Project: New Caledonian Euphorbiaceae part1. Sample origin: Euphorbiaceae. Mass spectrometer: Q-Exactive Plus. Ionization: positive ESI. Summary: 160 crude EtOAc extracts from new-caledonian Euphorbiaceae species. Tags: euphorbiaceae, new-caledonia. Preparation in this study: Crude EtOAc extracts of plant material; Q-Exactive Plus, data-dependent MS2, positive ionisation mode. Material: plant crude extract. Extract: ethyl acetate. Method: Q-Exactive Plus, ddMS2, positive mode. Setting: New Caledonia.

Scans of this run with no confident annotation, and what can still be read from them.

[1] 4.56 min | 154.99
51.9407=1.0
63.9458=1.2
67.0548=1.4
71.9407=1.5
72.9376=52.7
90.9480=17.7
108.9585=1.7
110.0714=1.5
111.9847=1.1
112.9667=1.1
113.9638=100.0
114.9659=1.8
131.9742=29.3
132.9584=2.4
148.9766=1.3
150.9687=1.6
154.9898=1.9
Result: Likely inorganic or metal-containing ion. Confidence 0.80.

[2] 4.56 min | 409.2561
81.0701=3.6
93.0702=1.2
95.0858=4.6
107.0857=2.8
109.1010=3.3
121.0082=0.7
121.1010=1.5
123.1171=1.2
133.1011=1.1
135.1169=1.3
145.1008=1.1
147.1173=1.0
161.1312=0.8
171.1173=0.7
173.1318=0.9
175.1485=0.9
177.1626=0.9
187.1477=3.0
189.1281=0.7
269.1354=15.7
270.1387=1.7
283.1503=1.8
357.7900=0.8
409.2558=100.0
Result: By mass alone: 147.1173 C11H15+, 145.1008 C11H13+, 123.1171 C9H15+, 109.1010 C8H13+, 107.0857 C8H11+, 95.0858 C7H11+, 93.0702 C7H9+, 81.0701 C6H9+.

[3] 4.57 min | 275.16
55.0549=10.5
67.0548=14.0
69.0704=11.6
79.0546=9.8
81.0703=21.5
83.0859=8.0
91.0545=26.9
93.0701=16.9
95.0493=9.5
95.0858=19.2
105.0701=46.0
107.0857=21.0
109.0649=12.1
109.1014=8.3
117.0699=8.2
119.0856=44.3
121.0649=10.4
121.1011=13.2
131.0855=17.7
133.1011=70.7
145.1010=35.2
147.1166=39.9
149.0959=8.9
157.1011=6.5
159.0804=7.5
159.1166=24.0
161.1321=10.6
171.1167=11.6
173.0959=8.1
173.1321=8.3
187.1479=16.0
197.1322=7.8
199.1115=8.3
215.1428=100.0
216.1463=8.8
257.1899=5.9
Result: By mass alone: 149.0959 C10H13O+, 147.1166 C11H15+, 121.0649 C8H9O+, 119.0856 C9H11+, 109.1014 C8H13+, 109.0649 C7H9O+, 107.0857 C8H11+, 105.0701 C8H9+, 95.0858 C7H11+, 95.0493 C6H7O+, 93.0701 C7H9+, 83.0859 C6H11+, 81.0703 C6H9+, 79.0546 C6H7+, 69.0704 C5H9+, 67.0548 C5H7+.
